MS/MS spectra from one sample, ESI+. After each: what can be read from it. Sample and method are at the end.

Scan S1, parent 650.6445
++++ (> 60 %): m/z 632.633 [C42H82NO2+ (H2O lost)]
+++ (25–60 %): m/z 650.644 [C42H84NO3+ precursor], 264.268 [C18H34N+]
++ (5–25 %): m/z 614.619, 278.284 [C19H36N+]
+ (≤ 5 %): m/z 282.280 [C18H36NO+]
What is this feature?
Tentatively the lipid Cer 42:1;O2 (C42H83NO3, [M+H]+). Estimated probability 0.54. It comes off at 8.9 min.

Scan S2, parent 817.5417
++++ (> 60 %): m/z 817.548 [C48H73N4O7+ precursor], 564.345 [C33H46N3O5+], 219.173
+++ (25–60 %): m/z 782.509 [C48H68N3O6+ (H2O + NH3 lost)], 688.393 [C40H54N3O7+]
++ (5–25 %): m/z 759.572, 744.474 [C45H64N2O7+•], 744.451, 720.545 [C45H72N2O5+•], 632.332 [C36H46N3O7+], 346.177 [C18H24N3O4+], 217.158
+ (≤ 5 %): m/z 576.281, 508.278 [C29H38N3O5+], 260.162 [C11H22N3O4+]
What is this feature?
Likely formula C48H69N3O7 ([M+NH4]+, ion C48H73N4O7+). Estimated probability 0.73. It comes off at 5.4 min.
Structure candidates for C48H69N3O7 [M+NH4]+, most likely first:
- CC(C)(C)c1cc(Cn2c(=O)n(Cc3cc(C(C)(C)C)c(O)c(C(C)(C)C)c3)c(=O)n(C(O)c3cc(C(C)(C)C)c(O)c(C(C)(C)C)c3)c2=O)cc(C(C)(C)C)c1O (in silico), p=12%
- CC(C)(C)c1cc(Cn2c(=O)n(Cc3cc(C(C)(C)C)c(O)c(C(C)(C)C)c3)c(=O)n(Cc3cc(C(C)(C)C)c(O)c(C(C)(C)CO)c3)c2=O)cc(C(C)(C)C)c1O (in silico), p=4%
- none of these, p=84%

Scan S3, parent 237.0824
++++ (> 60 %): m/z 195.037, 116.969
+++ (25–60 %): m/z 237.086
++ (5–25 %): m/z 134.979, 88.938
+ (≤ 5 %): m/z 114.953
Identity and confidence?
Probably not a sample metabolite as such: calcium adduct ion, CaC8H21O3S+. Estimated probability 0.93. It comes off at 9.6 min.

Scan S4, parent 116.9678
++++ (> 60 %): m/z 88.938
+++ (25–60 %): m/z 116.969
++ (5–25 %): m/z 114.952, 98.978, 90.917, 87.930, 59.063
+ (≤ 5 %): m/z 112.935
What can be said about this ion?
Reads as inorganic or metal-containing ion. Estimated probability 0.80. It comes off at 11.2 min.

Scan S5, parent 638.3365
++++ (> 60 %): m/z 621.310 [C33H51O7P2+ (NH3 lost)]
+++ (25–60 %): m/z 509.185 [C25H35O7P2+]
++ (5–25 %): m/z 638.338 [C33H54NO7P2+ precursor], 565.247 [C29H43O7P2+ (C4H11N lost)], 453.124 [C21H27O7P2+]
+ (≤ 5 %): m/z 335.178
Best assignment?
Tentative composition C33H54NO7P2+. Estimated probability 0.59. It comes off at 5.1 min.
Structure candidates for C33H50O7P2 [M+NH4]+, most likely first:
- CC(C)(C)c1ccc(OP2OCC3(CO2)COP(=O)(Oc2ccc(C(C)(C)C)cc2C(C)(C)C)OC3)c(C(C)(C)C)c1, p=39%
- none of these, p=61%

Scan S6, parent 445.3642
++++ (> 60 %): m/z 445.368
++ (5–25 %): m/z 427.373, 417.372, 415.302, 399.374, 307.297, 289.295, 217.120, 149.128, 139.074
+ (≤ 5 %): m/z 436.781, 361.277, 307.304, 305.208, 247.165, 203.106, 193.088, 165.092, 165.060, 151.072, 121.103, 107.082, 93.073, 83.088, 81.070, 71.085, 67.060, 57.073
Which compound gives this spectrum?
Ion formula C29H49O3+; adduct and structure open. This scan alone may not settle the call. It comes off at 7.9 min.

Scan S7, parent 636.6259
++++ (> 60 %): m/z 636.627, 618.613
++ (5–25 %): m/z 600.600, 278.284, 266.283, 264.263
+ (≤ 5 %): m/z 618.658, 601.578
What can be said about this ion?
Ion formula C41H82NO3+; adduct and structure open. This scan alone may not settle the call. It comes off at 8.6 min.

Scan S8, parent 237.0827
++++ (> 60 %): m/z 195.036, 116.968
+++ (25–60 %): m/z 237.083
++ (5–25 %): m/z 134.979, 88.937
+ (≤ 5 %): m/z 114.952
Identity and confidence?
Probably not a sample metabolite as such: calcium adduct ion, CaC8H21O3S+. Estimated probability 0.93. It comes off at 9.2 min.

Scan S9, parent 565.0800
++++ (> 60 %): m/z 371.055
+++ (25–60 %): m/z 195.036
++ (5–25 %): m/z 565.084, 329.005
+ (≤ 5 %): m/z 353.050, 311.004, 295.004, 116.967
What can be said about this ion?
Candidate ion formulas, none certain: C27H22N2O8PS+, score 0.09. It comes off at 8.0 min.

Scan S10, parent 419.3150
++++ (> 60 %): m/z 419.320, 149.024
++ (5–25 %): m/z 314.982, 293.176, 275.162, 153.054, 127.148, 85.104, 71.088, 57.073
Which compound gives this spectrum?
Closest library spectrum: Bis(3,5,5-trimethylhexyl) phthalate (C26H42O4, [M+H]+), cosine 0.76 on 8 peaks; too weak to name it. Candidate ion formulas, none certain: C26H43O4+, score 0.57. If right, neutral C26H42O4, [M+H]+. Under C26H43O4+: assigned ions: 293.176 C17H25O4+, 153.054 C8H9O3+, 149.024 C8H5O3+, 127.148 C9H19+. It comes off at 5.1 min.

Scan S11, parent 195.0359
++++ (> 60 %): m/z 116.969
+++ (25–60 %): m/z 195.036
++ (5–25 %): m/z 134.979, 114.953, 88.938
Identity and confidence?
Reads as inorganic or metal-containing ion. Estimated probability 0.80. It comes off at 11.3 min.

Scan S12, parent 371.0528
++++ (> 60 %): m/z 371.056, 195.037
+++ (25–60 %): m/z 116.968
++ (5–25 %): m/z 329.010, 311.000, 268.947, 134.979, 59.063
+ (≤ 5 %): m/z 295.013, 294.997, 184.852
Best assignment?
Reads as metal adduct ion. Estimated probability 0.78. It comes off at 8.2 min.

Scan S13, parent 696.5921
++++ (> 60 %): m/z 369.350 [C27H45+]
+++ (25–60 %): m/z 581.545
++ (5–25 %): m/z 686.643, 678.706, 678.669, 660.673, 563.495, 549.481, 537.484, 451.378 [C28H51O4+], 425.365 [C26H49O4+], 423.351 [C29H45NO+•], 311.220, 293.211 [C18H29O3+], 243.213 [C18H27+]
+ (≤ 5 %): m/z 679.536, 397.340, 287.272 [C21H35+], 135.120
Best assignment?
Likely formula C45H74O4 ([M+NH4]+, ion C45H78NO4+). Likely class: Steroids and steroid derivatives. This scan alone may not settle the call. Estimated probability 0.80. It comes off at 9.1 min.

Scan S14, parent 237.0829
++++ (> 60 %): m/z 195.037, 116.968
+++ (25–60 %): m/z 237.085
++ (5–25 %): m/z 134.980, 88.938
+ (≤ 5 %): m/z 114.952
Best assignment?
Probably not a sample metabolite as such: calcium adduct ion, CaC8H21O3S+. Estimated probability 0.93. It comes off at 8.7 min.

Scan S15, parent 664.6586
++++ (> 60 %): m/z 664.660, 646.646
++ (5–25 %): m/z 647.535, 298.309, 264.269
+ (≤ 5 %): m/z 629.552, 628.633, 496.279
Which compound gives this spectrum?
Ion formula C43H86NO3+; adduct and structure open. This scan alone may not settle the call. It comes off at 8.9 min.

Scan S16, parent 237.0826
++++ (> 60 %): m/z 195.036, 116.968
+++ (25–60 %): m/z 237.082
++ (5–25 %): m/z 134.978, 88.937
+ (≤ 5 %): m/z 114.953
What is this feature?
Probably not a sample metabolite as such: calcium adduct ion, CaC8H21O3S+. Estimated probability 0.93. It comes off at 8.6 min.

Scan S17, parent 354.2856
++++ (> 60 %): m/z 354.285 [C17H40NO6+ precursor]
+++ (25–60 %): m/z 175.133 [C9H19O3+], 103.075 [C5H11O2+]
++ (5–25 %): m/z 59.051
+ (≤ 5 %): m/z 337.219, 290.946, 163.133 [C8H19O3+], 119.072, 101.096 [C6H13O+], 87.043, 57.072
What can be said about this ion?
[M+NH4]+ of C17H36O6; a weak lead is CCCCOCCOCCOCOCCOCCOCCCC or something close to it. Estimated probability 0.50. It comes off at 11.2 min.
Structure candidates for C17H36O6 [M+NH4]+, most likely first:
- CCCCOCCOCCOCOCCOCCOCCCC, p=39%
- none of these, p=61%

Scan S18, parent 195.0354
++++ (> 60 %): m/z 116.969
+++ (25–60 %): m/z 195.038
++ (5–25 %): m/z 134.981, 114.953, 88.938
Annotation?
Reads as inorganic or metal-containing ion. Estimated probability 0.80. It comes off at 8.0 min.

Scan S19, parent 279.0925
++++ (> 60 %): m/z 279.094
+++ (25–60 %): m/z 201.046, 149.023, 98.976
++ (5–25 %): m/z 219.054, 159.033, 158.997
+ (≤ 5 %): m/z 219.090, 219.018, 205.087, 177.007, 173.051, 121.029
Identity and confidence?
Ion formula C18H16OP+; adduct and structure open. It comes off at 11.7 min.

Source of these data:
Organism: Homo sapiens
Method: positive mode QTOF
Clinical group: bipolar disorder (type I)
Material: fasted plasma
Project: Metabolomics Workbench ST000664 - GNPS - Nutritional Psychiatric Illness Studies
